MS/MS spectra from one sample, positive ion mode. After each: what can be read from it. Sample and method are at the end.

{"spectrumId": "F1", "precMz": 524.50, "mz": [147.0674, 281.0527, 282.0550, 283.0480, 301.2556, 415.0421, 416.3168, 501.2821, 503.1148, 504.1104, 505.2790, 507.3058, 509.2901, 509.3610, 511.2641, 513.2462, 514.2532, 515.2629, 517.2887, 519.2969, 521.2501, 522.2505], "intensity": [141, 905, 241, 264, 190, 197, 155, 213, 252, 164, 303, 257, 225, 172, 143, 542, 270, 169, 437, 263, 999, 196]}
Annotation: Reads as siloxane background ion. This scan alone may not settle the call. Eluted at 891 s.

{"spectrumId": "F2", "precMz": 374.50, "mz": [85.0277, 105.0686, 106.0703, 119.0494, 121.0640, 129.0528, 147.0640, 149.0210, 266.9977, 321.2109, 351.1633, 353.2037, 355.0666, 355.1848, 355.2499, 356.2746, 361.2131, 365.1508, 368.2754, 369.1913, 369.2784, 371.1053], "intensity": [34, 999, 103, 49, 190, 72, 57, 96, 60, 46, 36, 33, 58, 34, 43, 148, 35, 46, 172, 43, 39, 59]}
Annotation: Reads as siloxane background ion. This scan alone may not settle the call. Eluted at 892 s.

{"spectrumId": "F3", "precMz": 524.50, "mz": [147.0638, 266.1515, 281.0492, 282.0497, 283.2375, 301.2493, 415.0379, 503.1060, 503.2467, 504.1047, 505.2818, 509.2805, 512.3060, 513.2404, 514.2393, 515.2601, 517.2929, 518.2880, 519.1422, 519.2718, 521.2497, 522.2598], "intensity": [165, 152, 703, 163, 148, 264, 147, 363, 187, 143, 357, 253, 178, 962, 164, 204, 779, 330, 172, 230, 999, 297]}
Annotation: Reads as siloxane background ion. This scan alone may not settle the call. Eluted at 892 s.

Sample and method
Source: Homo sapiens
Mass spectrometer: TripleTOF 5600+
Clinical group: NASH without carcinoma
Method: SWATH positive mode
Material: serum
Project: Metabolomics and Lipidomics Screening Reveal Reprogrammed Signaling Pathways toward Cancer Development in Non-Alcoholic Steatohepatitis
